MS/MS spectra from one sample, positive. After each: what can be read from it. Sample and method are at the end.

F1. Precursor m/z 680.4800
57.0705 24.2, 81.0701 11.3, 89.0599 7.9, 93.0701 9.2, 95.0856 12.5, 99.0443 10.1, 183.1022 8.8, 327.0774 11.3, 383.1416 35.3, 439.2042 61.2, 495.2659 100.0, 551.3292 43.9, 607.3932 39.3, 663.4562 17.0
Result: Tentatively Tris(2,4-di-tert-butylphenyl)phosphate, CC(C)(C)c1ccc(OP(=O)(Oc2ccc(C(C)(C)C)cc2C(C)(C)C)Oc2ccc(C(C)(C)C)cc2C(C)(C)C)c(C(C)(C)C)c1 or a related isomer (C42H63O4P, [M+NH4]+). It comes off at 357 s.
Fragment ions: m/z 57.0705 C4H9+; m/z 81.0701 C6H9+; m/z 93.0701 C7H9+; m/z 95.0856 C7H11+; m/z 327.0774 C18H16O4P+; m/z 383.1416 C22H24O4P+; m/z 439.2042 C26H32O4P+; m/z 495.2659 C30H40O4P+; m/z 551.3292 C34H48O4P+; m/z 607.3932 C38H56O4P+ (loss of C4H11N); m/z 663.4562 C42H64O4P+ (loss of NH3)
Ranked candidates for C42H63O4P [M+NH4]+: 0.43 Tris(2,4-di-tert-butylphenyl)phosphate, CC(C)(C)c1ccc(OP(=O)(Oc2ccc(C(C)(C)C)cc2C(C)(C)C)Oc2ccc(C(C)(C)C)cc2C(C)(C)C)c(C(C)(C)C)c1; 0.57 other

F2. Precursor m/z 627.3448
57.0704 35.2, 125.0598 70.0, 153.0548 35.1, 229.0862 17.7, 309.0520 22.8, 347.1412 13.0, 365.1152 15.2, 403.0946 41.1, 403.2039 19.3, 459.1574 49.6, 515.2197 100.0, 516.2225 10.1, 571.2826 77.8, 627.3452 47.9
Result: C36H52O7P+; most likely C36H51O7P as [M+H]+. No structure assigned. It comes off at 357 s.
Fragment ions: m/z 57.0704 C4H9+; m/z 125.0598 C7H9O2+; m/z 153.0548 C8H9O3+; m/z 229.0862 C14H13O3+; m/z 309.0520 C14H14O6P+; m/z 347.1412 C19H24O4P+; m/z 365.1152 C18H22O6P+; m/z 403.0946 C20H20O7P+; m/z 403.2039 C23H32O4P+; m/z 459.1574 C24H28O7P+; m/z 515.2197 C28H36O7P+; m/z 571.2826 C32H44O7P+ (loss of C4H8); m/z 627.3452 C36H52O7P+ precursor

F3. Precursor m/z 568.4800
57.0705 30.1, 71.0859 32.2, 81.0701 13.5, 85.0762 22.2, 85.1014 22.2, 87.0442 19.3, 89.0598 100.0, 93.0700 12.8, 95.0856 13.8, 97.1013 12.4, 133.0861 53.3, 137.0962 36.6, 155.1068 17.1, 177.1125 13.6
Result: Tentatively CCCCCCCCCCCCCCCCOCCOCCOCCOCCOCCOCCOCCO or a related isomer (C30H62O8, [M+NH4]+). It comes off at 357 s.
Fragment ions: m/z 57.0705 C4H9+; m/z 71.0859 C5H11+; m/z 81.0701 C6H9+; m/z 85.1014 C6H13+; m/z 87.0442 C4H7O2+; m/z 93.0700 C7H9+; m/z 95.0856 C7H11+; m/z 97.1013 C7H13+; m/z 137.0962 C9H13O+; m/z 155.1068 C9H15O2+
Ranked candidates for C30H62O8 [M+NH4]+: 0.54 CCCCCCCCCCCCCCCCOCCOCCOCCOCCOCCOCCOCCO; 0.46 other

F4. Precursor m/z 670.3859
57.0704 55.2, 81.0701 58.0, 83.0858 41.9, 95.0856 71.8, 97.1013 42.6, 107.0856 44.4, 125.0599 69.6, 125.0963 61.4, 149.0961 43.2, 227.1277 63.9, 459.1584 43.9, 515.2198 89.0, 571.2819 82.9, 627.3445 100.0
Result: Small ions: 125.0599 C7H9O2+, 107.0856 C8H11+, 97.1013 C7H13+, 95.0856 C7H11+, 83.0858 C6H11+, 81.0701 C6H9+, 57.0704 C4H9+. Ranked ion formulas (unconfirmed): C38H57NO7P+ (score 0.11, explains 100%). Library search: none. It comes off at 357 s.

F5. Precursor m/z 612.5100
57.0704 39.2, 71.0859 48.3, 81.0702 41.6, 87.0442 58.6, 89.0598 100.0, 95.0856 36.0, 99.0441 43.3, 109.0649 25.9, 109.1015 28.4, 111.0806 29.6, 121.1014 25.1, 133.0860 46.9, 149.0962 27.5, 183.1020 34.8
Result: Small ions: 149.0962 C10H13O+, 111.0806 C7H11O+, 109.1015 C8H13+, 109.0649 C7H9O+, 99.0441 C5H7O2+, 95.0856 C7H11+, 89.0598 C4H9O2+, 87.0442 C4H7O2+, 81.0702 C6H9+, 71.0859 C5H11+, 57.0704 C4H9+. Possible markers: 89.0598 (polyethylene glycol unit). Formula: undetermined. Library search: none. It comes off at 357 s.

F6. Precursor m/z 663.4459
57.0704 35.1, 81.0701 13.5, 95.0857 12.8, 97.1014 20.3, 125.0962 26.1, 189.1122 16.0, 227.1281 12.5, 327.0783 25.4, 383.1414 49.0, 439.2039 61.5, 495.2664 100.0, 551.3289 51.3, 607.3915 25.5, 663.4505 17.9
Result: Ion formula C36H64NaO9+; adduct and structure open. Another ion of the same compound would help confirm this. Much of the strong signal is not assigned to this ion. It comes off at 358 s.

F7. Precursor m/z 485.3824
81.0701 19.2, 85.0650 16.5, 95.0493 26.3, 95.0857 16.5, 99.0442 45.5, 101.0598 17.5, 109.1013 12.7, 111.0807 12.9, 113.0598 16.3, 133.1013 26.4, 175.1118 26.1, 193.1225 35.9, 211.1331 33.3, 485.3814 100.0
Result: C26H54NaO6+; most likely C26H54O6 as [M+Na]+. No structure assigned. Another ion of the same compound would help confirm this. It comes off at 358 s.
Fragment ions: m/z 81.0701 C6H9+; m/z 85.0650 C5H9O+; m/z 95.0493 C6H7O+; m/z 95.0857 C7H11+; m/z 99.0442 C5H7O2+; m/z 101.0598 C5H9O2+; m/z 109.1013 C8H13+; m/z 111.0807 C7H11O+; m/z 113.0598 C6H9O2+; m/z 175.1118 C12H15O+; m/z 193.1225 C12H17O2+; m/z 211.1331 C12H19O3+; m/z 485.3814 C26H54NaO6+ precursor

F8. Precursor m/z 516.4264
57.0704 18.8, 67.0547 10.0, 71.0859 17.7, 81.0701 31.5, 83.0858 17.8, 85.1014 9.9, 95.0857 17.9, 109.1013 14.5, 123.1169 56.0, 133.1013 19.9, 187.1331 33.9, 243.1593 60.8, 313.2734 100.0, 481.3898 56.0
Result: Tentative composition C29H58NO6+. It comes off at 358 s.
Fragment ions: m/z 57.0704 C4H9+; m/z 67.0547 C5H7+; m/z 71.0859 C5H11+; m/z 81.0701 C6H9+; m/z 83.0858 C6H11+; m/z 85.1014 C6H13+; m/z 95.0857 C7H11+; m/z 109.1013 C8H13+; m/z 123.1169 C9H15+; m/z 187.1331 C10H19O3+; m/z 243.1593 C13H23O4+; m/z 313.2734 C19H37O3+; m/z 481.3898 C29H53O5+ (loss of H2O + NH3)

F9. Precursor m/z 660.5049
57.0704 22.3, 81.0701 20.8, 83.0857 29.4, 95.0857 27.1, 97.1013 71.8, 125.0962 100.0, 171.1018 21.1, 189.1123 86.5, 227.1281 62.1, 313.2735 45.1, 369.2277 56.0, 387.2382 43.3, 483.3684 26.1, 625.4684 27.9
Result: Tentative composition C36H70NO9+. It comes off at 358 s.
Fragment ions: m/z 57.0704 C4H9+; m/z 81.0701 C6H9+; m/z 83.0857 C6H11+; m/z 95.0857 C7H11+; m/z 97.1013 C7H13+; m/z 171.1018 C9H15O3+; m/z 189.1123 C9H17O4+; m/z 227.1281 C12H19O4+; m/z 313.2735 C19H37O3+; m/z 387.2382 C20H35O7+; m/z 483.3684 C28H51O6+; m/z 625.4684 C36H65O8+ (loss of H2O + NH3)

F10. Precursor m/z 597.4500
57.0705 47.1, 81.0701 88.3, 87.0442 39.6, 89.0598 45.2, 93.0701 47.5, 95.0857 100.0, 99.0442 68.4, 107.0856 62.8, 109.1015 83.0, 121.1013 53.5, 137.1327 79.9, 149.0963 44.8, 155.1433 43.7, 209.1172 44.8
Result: Tentative composition C38H61O5+. Another ion of the same compound would help confirm this. It comes off at 359 s.
Fragment ions: m/z 57.0705 C4H9+; m/z 81.0701 C6H9+; m/z 87.0442 C4H7O2+; m/z 93.0701 C7H9+; m/z 95.0857 C7H11+; m/z 99.0442 C5H7O2+; m/z 107.0856 C8H11+; m/z 109.1015 C8H13+; m/z 137.1327 C10H17+; m/z 149.0963 C10H13O+; m/z 155.1433 C10H19O+; m/z 209.1172 C12H17O3+

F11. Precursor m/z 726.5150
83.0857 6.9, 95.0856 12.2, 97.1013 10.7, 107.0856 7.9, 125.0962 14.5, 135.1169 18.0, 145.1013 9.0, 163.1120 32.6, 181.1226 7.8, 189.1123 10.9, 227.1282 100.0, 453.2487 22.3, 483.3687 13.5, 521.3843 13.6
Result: C40H72NO10+; most likely C40H68O10 as [M+NH4]+. No structure assigned. It comes off at 359 s.
Fragment ions: m/z 83.0857 C6H11+; m/z 95.0856 C7H11+; m/z 97.1013 C7H13+; m/z 107.0856 C8H11+; m/z 135.1169 C10H15+; m/z 145.1013 C11H13+; m/z 163.1120 C11H15O+; m/z 181.1226 C11H17O2+; m/z 189.1123 C9H17O4+; m/z 227.1282 C12H19O4+; m/z 453.2487 C24H37O8+; m/z 483.3687 C28H51O6+; m/z 521.3843 C31H53O6+

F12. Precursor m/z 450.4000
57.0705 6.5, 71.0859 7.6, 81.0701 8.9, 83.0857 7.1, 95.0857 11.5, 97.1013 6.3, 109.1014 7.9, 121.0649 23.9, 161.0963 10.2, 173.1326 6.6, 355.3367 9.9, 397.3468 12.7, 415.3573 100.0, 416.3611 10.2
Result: Small ions: 173.1326 C13H17+, 121.0649 C8H9O+, 109.1014 C8H13+, 97.1013 C7H13+, 95.0857 C7H11+, 83.0857 C6H11+, 81.0701 C6H9+, 71.0859 C5H11+, 57.0705 C4H9+. Formula: undetermined. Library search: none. It comes off at 360 s.

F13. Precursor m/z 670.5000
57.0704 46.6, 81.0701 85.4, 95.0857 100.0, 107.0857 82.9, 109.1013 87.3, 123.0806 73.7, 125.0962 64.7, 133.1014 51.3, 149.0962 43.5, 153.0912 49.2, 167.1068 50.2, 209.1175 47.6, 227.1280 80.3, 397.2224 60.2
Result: Small ions: 149.0962 C10H13O+, 109.1013 C8H13+, 107.0857 C8H11+, 95.0857 C7H11+, 81.0701 C6H9+, 57.0704 C4H9+. Ranked ion formulas (unconfirmed): C34H73NO9P+ (score 0.10, explains 100%). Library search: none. It comes off at 360 s.

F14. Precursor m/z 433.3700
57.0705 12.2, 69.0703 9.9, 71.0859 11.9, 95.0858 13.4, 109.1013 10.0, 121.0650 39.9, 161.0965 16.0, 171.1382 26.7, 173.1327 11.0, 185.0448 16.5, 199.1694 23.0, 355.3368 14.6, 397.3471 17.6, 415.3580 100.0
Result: Tentative composition C28H49O3+. Another ion of the same compound would help confirm this. It comes off at 360 s.
Fragment ions: m/z 57.0705 C4H9+; m/z 69.0703 C5H9+; m/z 71.0859 C5H11+; m/z 95.0858 C7H11+; m/z 109.1013 C8H13+; m/z 121.0650 C8H9O+; m/z 161.0965 C11H13O+; m/z 171.1382 C10H19O2+; m/z 173.1327 C13H17+; m/z 199.1694 C12H23O2+; m/z 355.3368 C26H43+ (loss of C2H6O3); m/z 397.3471 C28H45O+ (loss of 2 H2O); m/z 415.3580 C28H47O2+ (loss of H2O)

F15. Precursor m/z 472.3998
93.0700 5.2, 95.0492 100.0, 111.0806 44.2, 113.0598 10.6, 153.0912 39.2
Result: C27H54NO5+; most likely C27H50O5 as [M+NH4]+. No structure assigned. A better scan would help confirm this. It comes off at 362 s.
Fragment ions: m/z 93.0700 C7H9+; m/z 95.0492 C6H7O+; m/z 111.0806 C7H11O+; m/z 113.0598 C6H9O2+; m/z 153.0912 C9H13O2+

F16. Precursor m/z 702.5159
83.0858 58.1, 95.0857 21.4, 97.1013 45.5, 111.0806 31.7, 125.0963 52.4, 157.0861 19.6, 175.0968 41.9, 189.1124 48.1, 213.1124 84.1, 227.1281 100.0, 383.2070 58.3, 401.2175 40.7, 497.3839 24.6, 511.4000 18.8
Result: Tentative composition C38H72NO10+. It comes off at 363 s.
Fragment ions: m/z 83.0858 C6H11+; m/z 95.0857 C7H11+; m/z 97.1013 C7H13+; m/z 111.0806 C7H11O+; m/z 157.0861 C8H13O3+; m/z 175.0968 C8H15O4+; m/z 189.1124 C9H17O4+; m/z 213.1124 C11H17O4+; m/z 227.1281 C12H19O4+; m/z 383.2070 C20H31O7+; m/z 401.2175 C20H33O8+; m/z 497.3839 C29H53O6+; m/z 511.4000 C30H55O6+

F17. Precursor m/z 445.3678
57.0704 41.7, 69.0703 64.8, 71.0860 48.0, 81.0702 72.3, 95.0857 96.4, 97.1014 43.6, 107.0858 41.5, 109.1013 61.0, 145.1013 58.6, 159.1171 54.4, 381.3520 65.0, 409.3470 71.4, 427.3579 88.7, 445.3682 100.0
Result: Tentative composition C27H50NaO3+. Another ion of the same compound would help confirm this. It comes off at 363 s.
Fragment ions: m/z 57.0704 C4H9+; m/z 69.0703 C5H9+; m/z 71.0860 C5H11+; m/z 81.0702 C6H9+; m/z 95.0857 C7H11+; m/z 97.1014 C7H13+; m/z 107.0858 C8H11+; m/z 109.1013 C8H13+; m/z 145.1013 C11H13+; m/z 159.1171 C12H15+; m/z 445.3682 C27H50NaO3+ precursor

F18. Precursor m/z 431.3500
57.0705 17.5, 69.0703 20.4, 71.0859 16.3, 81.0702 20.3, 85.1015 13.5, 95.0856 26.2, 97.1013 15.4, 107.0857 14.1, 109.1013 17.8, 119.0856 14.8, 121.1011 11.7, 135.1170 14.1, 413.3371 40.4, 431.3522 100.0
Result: Ion formula C28H47O3+; adduct and structure open. Class: Steroids and steroid derivatives. It comes off at 363 s.
Fragment ions: m/z 57.0705 C4H9+; m/z 69.0703 C5H9+; m/z 71.0859 C5H11+; m/z 81.0702 C6H9+; m/z 85.1015 C6H13+; m/z 95.0856 C7H11+; m/z 97.1013 C7H13+; m/z 107.0857 C8H11+; m/z 109.1013 C8H13+; m/z 119.0856 C9H11+; m/z 135.1170 C10H15+; m/z 431.3522 C28H47O3+ precursor

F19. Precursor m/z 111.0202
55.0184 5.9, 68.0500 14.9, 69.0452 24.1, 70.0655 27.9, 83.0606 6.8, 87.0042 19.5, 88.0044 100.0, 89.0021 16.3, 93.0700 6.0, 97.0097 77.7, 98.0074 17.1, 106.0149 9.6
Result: Small ions: 55.0184 C3H3O+. Formula: undetermined. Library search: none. It comes off at 363 s.

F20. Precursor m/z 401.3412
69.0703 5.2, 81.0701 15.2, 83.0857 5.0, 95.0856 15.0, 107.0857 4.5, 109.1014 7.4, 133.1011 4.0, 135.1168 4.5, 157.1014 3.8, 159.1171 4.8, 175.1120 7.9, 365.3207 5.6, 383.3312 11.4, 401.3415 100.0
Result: Likely 7-Oxocholesterol, CC(C)CCCC(C)C1CCC2C3C(=O)C=C4CC(O)CCC4(C)C3CCC12C or a close isomer (C27H44O2, [M+H]+). It comes off at 364 s.
Fragment ions: m/z 69.0703 C5H9+; m/z 81.0701 C6H9+; m/z 83.0857 C6H11+; m/z 95.0856 C7H11+; m/z 107.0857 C8H11+; m/z 109.1014 C8H13+; m/z 135.1168 C10H15+; m/z 157.1014 C12H13+; m/z 159.1171 C12H15+; m/z 175.1120 C12H15O+; m/z 365.3207 C27H41+ (loss of 2 H2O); m/z 383.3312 C27H43O+ (loss of H2O); m/z 401.3415 C27H45O2+ precursor
Ranked candidates for C27H44O2 [M+H]+: 0.45 7-Oxocholesterol, CC(C)CCCC(C)C1CCC2C3C(=O)C=C4CC(O)CCC4(C)C3CCC12C; 0.06 CC(C)CCCC(C)C1CCC2C3C(=O)C4OC45CCCCC5(C)C3CCC12C; 0.04 7-Dehydrocholesterol 5,6-oxide, CC(C)CCCC(C)C1CCC2C3=CC4OC45CC(O)CCC5(C)C3CCC21C; 0.45 other

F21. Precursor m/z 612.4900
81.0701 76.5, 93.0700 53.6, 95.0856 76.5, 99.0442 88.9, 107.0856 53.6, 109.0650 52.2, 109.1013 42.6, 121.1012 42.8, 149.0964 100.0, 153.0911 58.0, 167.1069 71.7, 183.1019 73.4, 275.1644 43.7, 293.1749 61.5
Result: Small ions: 149.0964 C10H13O+, 109.1013 C8H13+, 109.0650 C7H9O+, 107.0856 C8H11+, 99.0442 C5H7O2+, 95.0856 C7H11+, 93.0700 C7H9+, 81.0701 C6H9+. Formula: undetermined. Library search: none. It comes off at 364 s.

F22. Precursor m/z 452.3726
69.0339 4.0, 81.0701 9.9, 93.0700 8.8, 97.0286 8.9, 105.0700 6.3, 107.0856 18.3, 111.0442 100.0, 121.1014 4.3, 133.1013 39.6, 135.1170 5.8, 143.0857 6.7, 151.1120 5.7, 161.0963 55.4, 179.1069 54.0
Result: Tentative composition C27H50NO4+. It comes off at 364 s.
Fragment ions: m/z 69.0339 C4H5O+; m/z 81.0701 C6H9+; m/z 93.0700 C7H9+; m/z 97.0286 C5H5O2+; m/z 105.0700 C8H9+; m/z 107.0856 C8H11+; m/z 111.0442 C6H7O2+; m/z 135.1170 C10H15+; m/z 143.0857 C11H11+; m/z 151.1120 C10H15O+; m/z 161.0963 C11H13O+; m/z 179.1069 C11H15O2+

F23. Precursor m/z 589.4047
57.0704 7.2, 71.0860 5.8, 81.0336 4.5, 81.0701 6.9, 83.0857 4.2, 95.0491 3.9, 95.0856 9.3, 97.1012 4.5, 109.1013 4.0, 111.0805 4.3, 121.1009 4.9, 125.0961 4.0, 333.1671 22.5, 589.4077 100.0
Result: Tentative composition C33H58NaO7+. A better scan would help confirm this. It comes off at 365 s.
Fragment ions: m/z 57.0704 C4H9+; m/z 71.0860 C5H11+; m/z 81.0336 C5H5O+; m/z 81.0701 C6H9+; m/z 83.0857 C6H11+; m/z 95.0491 C6H7O+; m/z 95.0856 C7H11+; m/z 97.1012 C7H13+; m/z 109.1013 C8H13+; m/z 111.0805 C7H11O+; m/z 333.1671 C17H26NaO5+; m/z 589.4077 C33H58NaO7+ precursor

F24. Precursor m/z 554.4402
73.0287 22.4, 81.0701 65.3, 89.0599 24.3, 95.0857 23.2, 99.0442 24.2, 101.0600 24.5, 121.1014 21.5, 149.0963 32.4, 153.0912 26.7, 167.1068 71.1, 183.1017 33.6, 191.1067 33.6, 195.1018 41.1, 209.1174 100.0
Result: Tentative composition C32H60NO6+. Another ion of the same compound would help confirm this. It comes off at 365 s.
Fragment ions: m/z 73.0287 C3H5O2+; m/z 81.0701 C6H9+; m/z 95.0857 C7H11+; m/z 99.0442 C5H7O2+; m/z 101.0600 C5H9O2+; m/z 149.0963 C10H13O+; m/z 153.0912 C9H13O2+; m/z 167.1068 C10H15O2+; m/z 183.1017 C10H15O3+; m/z 191.1067 C12H15O2+; m/z 195.1018 C11H15O3+; m/z 209.1174 C12H17O3+

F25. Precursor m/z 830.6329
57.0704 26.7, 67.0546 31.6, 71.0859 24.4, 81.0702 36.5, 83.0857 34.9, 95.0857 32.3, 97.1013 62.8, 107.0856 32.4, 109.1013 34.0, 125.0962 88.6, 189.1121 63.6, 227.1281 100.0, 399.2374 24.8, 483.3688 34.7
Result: C46H88NO11+; most likely C46H84O11 as [M+NH4]+. No structure assigned. It comes off at 366 s.
Fragment ions: m/z 57.0704 C4H9+; m/z 67.0546 C5H7+; m/z 71.0859 C5H11+; m/z 81.0702 C6H9+; m/z 83.0857 C6H11+; m/z 95.0857 C7H11+; m/z 97.1013 C7H13+; m/z 107.0856 C8H11+; m/z 109.1013 C8H13+; m/z 189.1121 C9H17O4+; m/z 227.1281 C12H19O4+; m/z 399.2374 C21H35O7+; m/z 483.3688 C28H51O6+

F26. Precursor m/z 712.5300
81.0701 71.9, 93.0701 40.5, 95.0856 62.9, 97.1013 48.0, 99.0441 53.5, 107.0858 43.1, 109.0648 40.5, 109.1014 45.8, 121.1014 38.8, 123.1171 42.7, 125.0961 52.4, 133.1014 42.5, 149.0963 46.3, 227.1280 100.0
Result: Small ions: 149.0963 C10H13O+, 123.1171 C9H15+, 109.1014 C8H13+, 107.0858 C8H11+, 99.0441 C5H7O2+, 97.1013 C7H13+, 95.0856 C7H11+, 93.0701 C7H9+, 81.0701 C6H9+. Ranked ion formulas (unconfirmed): C47H70NO4+ (score 0.41, explains 96%); C40H75NO7P+ (score 0.18, explains 100%). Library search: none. It comes off at 366 s.

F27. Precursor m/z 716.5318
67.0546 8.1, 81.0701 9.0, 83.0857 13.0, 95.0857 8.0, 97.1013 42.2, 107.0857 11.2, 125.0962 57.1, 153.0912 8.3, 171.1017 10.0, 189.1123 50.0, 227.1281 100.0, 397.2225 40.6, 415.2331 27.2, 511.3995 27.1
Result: Tentative composition C39H74NO10+. It comes off at 366 s.
Fragment ions: m/z 67.0546 C5H7+; m/z 81.0701 C6H9+; m/z 83.0857 C6H11+; m/z 95.0857 C7H11+; m/z 97.1013 C7H13+; m/z 107.0857 C8H11+; m/z 153.0912 C9H13O2+; m/z 171.1017 C9H15O3+; m/z 189.1123 C9H17O4+; m/z 227.1281 C12H19O4+; m/z 415.2331 C21H35O8+; m/z 511.3995 C30H55O6+

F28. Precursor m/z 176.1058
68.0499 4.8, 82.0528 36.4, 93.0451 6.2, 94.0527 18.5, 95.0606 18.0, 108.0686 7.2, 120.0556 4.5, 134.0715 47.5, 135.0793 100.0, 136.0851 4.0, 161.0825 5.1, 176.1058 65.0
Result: Formula: undetermined. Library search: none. It comes off at 367 s.

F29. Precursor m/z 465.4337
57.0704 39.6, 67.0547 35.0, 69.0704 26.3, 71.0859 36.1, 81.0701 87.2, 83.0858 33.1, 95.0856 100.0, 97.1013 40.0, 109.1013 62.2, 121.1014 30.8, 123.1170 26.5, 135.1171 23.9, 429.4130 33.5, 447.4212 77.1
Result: Precursor loses 2 H2O to 429.4130. Small ions: 135.1171 C10H15+, 123.1170 C9H15+, 109.1013 C8H13+, 97.1013 C7H13+, 95.0856 C7H11+, 83.0858 C6H11+, 81.0701 C6H9+, 71.0859 C5H11+, 69.0704 C5H9+, 67.0547 C5H7+, 57.0704 C4H9+. Formula: undetermined. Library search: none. It comes off at 367 s.

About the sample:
Organism or sample type: Homo sapiens
Acquired on: Q Exactive
Preparation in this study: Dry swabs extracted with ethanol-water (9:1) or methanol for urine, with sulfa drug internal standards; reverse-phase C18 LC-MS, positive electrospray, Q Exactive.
Method: C18 positive ESI, Q Exactive
Extract: ethanol-water (9:1)
Clinical group: healthy
Material: oral cavity
Title: Amerindians UrbanizationGradient
Accession: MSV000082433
